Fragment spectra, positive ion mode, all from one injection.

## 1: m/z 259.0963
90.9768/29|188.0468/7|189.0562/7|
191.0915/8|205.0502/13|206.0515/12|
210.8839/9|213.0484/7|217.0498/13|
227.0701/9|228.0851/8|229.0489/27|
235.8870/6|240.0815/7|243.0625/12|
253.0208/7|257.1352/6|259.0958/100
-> Tentative composition C15H15O4+. RT 12.8 min.

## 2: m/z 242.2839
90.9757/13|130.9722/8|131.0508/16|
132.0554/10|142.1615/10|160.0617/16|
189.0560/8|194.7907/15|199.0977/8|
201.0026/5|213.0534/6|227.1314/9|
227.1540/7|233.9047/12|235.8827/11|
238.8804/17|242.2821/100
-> Tentative composition C16H36N+. Much of the strong signal is not assigned to this ion. RT 12.8 min.

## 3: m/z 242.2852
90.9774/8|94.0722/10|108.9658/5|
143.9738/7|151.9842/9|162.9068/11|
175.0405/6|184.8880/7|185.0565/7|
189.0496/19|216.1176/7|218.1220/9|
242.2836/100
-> Tentative composition C16H36N+. A better scan would help confirm this. RT 12.9 min.

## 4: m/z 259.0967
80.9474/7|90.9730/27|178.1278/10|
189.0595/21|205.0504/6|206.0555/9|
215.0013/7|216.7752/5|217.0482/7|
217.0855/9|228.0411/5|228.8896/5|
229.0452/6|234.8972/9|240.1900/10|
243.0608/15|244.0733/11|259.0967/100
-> Ion formula C15H15O4+; adduct and structure open. A better scan would help confirm this. RT 12.9 min.

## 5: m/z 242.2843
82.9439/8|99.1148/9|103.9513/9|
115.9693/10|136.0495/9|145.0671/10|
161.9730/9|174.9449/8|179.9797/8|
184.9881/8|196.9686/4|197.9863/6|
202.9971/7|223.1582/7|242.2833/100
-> Tentative composition C16H36N+. RT 12.9 min.

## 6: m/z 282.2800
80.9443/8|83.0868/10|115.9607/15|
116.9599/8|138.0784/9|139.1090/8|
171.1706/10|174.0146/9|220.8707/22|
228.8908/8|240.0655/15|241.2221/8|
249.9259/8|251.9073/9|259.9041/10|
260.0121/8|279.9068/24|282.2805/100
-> Tentative composition C18H36NO+. A better scan would help confirm this. RT 12.9 min.

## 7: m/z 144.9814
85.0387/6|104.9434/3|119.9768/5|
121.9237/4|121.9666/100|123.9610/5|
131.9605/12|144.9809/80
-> Likely inorganic or metal-containing ion. Estimated probability 0.80. RT 13.0 min.

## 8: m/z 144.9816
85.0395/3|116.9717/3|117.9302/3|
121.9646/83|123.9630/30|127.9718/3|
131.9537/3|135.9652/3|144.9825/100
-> Likely inorganic or metal-containing ion. Estimated probability 0.80. RT 13.0 min.

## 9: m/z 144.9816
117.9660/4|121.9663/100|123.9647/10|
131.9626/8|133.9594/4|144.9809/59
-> Likely inorganic or metal-containing ion. Estimated probability 0.80. RT 13.0 min.

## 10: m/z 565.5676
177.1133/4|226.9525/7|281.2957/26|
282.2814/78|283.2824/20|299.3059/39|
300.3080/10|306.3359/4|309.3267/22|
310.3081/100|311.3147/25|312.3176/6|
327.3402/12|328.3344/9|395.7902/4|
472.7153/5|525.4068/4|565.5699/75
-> [M+H]+ of C36H72N2O2; probably N-[2-(hexadecanoylamino)ethyl]octadecanamide, CCCCCCCCCCCCCCCCCC(=O)NCCNC(=O)CCCCCCCCCCCCCCC or a near isomer. Estimated probability 0.71. RT 13.1 min.
Ranked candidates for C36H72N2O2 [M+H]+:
  N-[2-(hexadecanoylamino)ethyl]octadecanamide, CCCCCCCCCCCCCCCCCC(=O)NCCNC(=O)CCCCCCCCCCCCCCC 0.71
  not listed 0.29
Peak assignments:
  565.5699 C36H73N2O2+ (precursor)
  310.3081 C20H40NO+
  309.3267 C20H41N2+
  299.3059 C18H39N2O+
  281.2957 C18H37N2+

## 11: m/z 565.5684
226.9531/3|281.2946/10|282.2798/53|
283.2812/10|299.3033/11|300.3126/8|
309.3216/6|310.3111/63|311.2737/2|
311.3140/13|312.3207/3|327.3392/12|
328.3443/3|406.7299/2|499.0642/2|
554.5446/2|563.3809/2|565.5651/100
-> [M+H]+ of C36H72N2O2; probably N-[2-(hexadecanoylamino)ethyl]octadecanamide, CCCCCCCCCCCCCCCCCC(=O)NCCNC(=O)CCCCCCCCCCCCCCC or a near isomer. Estimated probability 0.71. RT 13.1 min.
Ranked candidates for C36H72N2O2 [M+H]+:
  N-[2-(hexadecanoylamino)ethyl]octadecanamide, CCCCCCCCCCCCCCCCCC(=O)NCCNC(=O)CCCCCCCCCCCCCCC 0.71
  not listed 0.29
Peak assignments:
  565.5651 C36H73N2O2+ (precursor)
  327.3392 C20H43N2O+
  310.3111 C20H40NO+
  299.3033 C18H39N2O+
  282.2798 C18H36NO+
  281.2946 C18H37N2+

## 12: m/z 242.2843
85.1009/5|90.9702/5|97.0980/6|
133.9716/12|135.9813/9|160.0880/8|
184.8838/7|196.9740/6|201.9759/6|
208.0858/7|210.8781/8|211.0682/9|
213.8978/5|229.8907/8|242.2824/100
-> Tentative composition C16H36N+. RT 13.1 min.

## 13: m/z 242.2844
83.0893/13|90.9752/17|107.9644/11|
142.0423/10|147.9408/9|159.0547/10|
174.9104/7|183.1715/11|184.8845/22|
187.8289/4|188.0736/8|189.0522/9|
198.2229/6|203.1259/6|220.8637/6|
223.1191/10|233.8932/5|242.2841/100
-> Tentative composition C16H36N+. RT 13.2 min.

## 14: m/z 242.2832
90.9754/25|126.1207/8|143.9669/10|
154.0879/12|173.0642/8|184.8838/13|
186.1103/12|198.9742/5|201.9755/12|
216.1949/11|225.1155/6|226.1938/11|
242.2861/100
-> Ion formula C16H36N+; adduct and structure open. A better scan would help confirm this. RT 13.2 min.

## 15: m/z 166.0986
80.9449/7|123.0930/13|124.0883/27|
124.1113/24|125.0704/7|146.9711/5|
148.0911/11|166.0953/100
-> Neutral losses: C2H2O to 124.0883, HNCO to 123.0930. RT 13.3 min.

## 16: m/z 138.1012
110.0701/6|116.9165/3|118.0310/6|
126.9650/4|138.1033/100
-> Ion formula C7H12N3+; adduct and structure open. A better scan would help confirm this. RT 13.3 min.

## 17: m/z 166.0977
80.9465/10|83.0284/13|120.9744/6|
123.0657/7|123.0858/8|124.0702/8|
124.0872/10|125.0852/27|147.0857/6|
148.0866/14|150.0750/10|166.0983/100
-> Ion formula C8H12N3O+; adduct and structure open. A better scan would help confirm this. RT 13.3 min.

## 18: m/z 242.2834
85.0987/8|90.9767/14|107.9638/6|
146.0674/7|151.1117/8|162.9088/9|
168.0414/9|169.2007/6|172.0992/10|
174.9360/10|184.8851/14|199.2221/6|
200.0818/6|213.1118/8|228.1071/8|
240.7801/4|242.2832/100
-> Tentative composition C16H36N+. A better scan would help confirm this. RT 13.3 min.

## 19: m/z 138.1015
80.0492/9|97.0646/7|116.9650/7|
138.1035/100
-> Tentative composition C7H12N3+. A better scan would help confirm this. Estimated probability 0.78. RT 13.3 min.
Ranked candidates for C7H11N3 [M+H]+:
  7-iminohepta-1,3,5-triene-3,4-diamine, C=CC(N)=C(N)C=CC=N 0.11
  N'-pyridin-2-ylethane-1,2-diamine, NCCNc1ccccn1 0.03
  4,5,6,7-tetrahydro-1H-indazol-5-amine, NC1CCc2[nH]ncc2C1 0.03
  N'-pyridin-3-ylethane-1,2-diamine, NCCNc1cccnc1 0.03
  not listed 0.80
Peak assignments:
  138.1035 C7H12N3+ (precursor)
  80.0492 C5H6N+ loss of C2H6N2

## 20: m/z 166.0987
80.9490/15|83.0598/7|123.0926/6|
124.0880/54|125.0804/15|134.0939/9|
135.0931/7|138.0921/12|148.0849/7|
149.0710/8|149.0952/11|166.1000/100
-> Neutral losses: NH3 to 149.0710, C2H2O to 124.0880, HNCO to 123.0926. By mass alone: 138.0921 C8H12NO+, 123.0926 C7H11N2+. Tentative formulas, best first: C8H12N3O+ (58% of fragment height). RT 13.4 min.

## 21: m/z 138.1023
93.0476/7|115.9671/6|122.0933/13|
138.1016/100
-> Ion C7H12N3+, likely [M+H]+ of C7H11N3; structure open. RT 13.4 min.

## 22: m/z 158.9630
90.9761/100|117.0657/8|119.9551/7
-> Likely salt cluster ion: C2H2O4Na3+. A better scan would help confirm this. Estimated probability 0.94. RT 13.4 min.

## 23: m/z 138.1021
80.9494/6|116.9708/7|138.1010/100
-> Tentative composition C7H12N3+. A better scan would help confirm this. RT 13.5 min.

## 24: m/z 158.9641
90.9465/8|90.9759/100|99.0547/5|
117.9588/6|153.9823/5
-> Likely inorganic or metal-containing ion. Estimated probability 0.80. RT 13.5 min.

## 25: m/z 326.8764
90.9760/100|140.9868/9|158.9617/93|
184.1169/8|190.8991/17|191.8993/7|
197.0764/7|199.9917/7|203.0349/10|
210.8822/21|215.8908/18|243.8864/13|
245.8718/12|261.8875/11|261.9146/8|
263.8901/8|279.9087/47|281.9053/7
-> Likely inorganic or metal-containing ion. A better scan would help confirm this. Estimated probability 0.77. RT 13.5 min.

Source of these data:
Organism: Citrus sinensis
Acquired on: maXis 4G
Preparation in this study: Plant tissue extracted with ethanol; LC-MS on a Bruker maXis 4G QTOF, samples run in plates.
Strain: Hamlin
Material: Budwood
Project: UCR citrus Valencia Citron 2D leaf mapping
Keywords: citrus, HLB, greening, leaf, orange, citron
